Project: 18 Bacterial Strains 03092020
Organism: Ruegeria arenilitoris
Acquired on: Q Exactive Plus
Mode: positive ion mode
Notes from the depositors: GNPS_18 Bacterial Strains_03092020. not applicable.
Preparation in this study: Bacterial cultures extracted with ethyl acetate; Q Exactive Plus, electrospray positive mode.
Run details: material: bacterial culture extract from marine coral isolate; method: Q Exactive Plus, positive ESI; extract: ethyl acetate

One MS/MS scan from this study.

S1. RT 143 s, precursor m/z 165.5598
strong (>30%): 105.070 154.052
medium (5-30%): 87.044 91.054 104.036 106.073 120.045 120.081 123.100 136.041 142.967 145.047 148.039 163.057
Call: No confident match or formula.
